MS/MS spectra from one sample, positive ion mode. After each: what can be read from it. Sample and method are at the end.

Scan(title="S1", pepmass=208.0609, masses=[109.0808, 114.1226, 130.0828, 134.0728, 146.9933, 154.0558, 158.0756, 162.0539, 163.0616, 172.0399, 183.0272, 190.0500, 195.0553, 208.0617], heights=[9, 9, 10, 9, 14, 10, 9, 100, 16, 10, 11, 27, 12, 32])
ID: Ion C10H10NO4+, likely [M+H]+ of C10H9NO4; structure open. RT = 37 s.
Peaks: m/z 208.0617 precursor | m/z 190.0500 C10H8NO3+ | m/z 163.0616 C9H9NO2+• | m/z 162.0539 C9H8NO2+

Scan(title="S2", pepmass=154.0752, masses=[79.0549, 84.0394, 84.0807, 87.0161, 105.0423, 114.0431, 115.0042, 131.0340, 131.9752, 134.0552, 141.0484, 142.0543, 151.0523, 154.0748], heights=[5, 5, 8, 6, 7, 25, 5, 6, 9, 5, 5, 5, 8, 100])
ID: Low-mass fragments fit 84.0807 C5H10N+, 79.0549 C6H7+. Formula: undetermined. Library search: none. RT = 44 s

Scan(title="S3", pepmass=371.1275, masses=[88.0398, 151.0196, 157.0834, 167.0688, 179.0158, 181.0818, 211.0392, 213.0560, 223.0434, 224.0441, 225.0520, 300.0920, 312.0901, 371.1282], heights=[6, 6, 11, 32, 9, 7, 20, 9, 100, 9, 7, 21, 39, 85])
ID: Ion C16H23N2O6S+, likely [M+H]+ of C16H22N2O6S; structure open. RT = 43 s.
Peaks: m/z 371.1282 precursor | m/z 312.0901 C14H18NO5S+ | m/z 300.0920 C16H16N2O2S+• | m/z 223.0434 C14H9NS+• | m/z 211.0392 C13H7O3+ | m/z 181.0818 C5H13N2O5+ | m/z 179.0158 C9H7O2S+ | m/z 88.0398 C3H6NO2+

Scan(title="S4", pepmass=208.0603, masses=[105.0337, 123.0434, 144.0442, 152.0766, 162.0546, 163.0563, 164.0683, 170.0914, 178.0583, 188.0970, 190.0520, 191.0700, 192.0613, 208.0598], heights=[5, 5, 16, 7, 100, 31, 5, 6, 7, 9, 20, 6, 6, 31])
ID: Ion C10H10NO4+, likely [M+H]+ of C10H9NO4; structure open. This scan alone may not settle the call. RT = 40 s.
Peaks: m/z 208.0598 precursor | m/z 162.0546 C9H8NO2+ | m/z 144.0442 C9H6NO+ | m/z 123.0434 C7H7O2+ | m/z 105.0337 C7H5O+

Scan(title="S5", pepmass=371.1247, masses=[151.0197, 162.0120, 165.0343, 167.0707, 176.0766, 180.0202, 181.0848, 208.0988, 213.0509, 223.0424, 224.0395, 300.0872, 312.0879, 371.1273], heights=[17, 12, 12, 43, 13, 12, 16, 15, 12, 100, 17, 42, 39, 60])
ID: Ion formula probably C16H23N2O6S+. This scan alone may not settle the call. RT = 37 s.
Peaks: m/z 371.1273 precursor | m/z 312.0879 C14H18NO5S+ | m/z 224.0395 C13H8N2S+• | m/z 223.0424 C11H11O3S+ | m/z 213.0509 C8H9N2O5+ | m/z 181.0848 C10H13O3+ | m/z 167.0707 C9H11O3+ | m/z 162.0120 C9H6OS+•

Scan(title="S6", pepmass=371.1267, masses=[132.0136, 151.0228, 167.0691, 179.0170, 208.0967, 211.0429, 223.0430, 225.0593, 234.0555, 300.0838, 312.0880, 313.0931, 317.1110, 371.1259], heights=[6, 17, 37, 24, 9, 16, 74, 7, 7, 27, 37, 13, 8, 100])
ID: Ion C16H23N2O6S+, likely [M+H]+ of C16H22N2O6S; structure open. This scan alone may not settle the call. RT = 42 s.
Peaks: m/z 371.1259 precursor | m/z 317.1110 C16H17N2O5+ | m/z 312.0880 C14H18NO5S+ | m/z 234.0555 C15H8NO2+ | m/z 225.0593 C14H11NS+• | m/z 223.0430 C11H11O3S+ | m/z 211.0429 C10H11O3S+ | m/z 208.0967 C11H14NO3+ | m/z 167.0691 C9H11O3+ | m/z 151.0228 C4H7O6+

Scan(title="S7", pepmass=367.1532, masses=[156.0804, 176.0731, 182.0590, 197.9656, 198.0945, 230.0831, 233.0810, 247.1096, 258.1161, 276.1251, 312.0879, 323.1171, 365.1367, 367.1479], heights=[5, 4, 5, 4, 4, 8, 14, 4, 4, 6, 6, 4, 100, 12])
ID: Candidate ion formulas, none certain: C14H27N2O7S+ (score 0.09, explains 77%). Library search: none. RT = 44 s

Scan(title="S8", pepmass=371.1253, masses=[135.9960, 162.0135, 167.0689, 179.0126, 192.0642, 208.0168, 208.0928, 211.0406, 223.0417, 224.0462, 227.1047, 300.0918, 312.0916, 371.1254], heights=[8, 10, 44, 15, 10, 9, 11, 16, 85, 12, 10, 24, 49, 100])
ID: Ion C16H23N2O6S+, likely [M+H]+ of C16H22N2O6S; structure open. RT = 44 s.
Peaks: m/z 371.1254 precursor | m/z 300.0918 C16H16N2O2S+• | m/z 223.0417 C11H11O3S+ | m/z 211.0406 C10H11O3S+ | m/z 192.0642 C10H10NO3+ | m/z 167.0689 C9H11O3+ | m/z 162.0135 C9H6OS+•

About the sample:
Organism or sample type: Homo sapiens
Mass spectrometer: maXis
Preparation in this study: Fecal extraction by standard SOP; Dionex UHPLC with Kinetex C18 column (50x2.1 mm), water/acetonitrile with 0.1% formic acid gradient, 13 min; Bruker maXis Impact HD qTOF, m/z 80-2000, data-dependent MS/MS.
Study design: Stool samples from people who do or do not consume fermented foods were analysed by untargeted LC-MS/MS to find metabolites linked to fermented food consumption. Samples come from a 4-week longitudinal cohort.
Material: feces
Project: Danone fermentation study
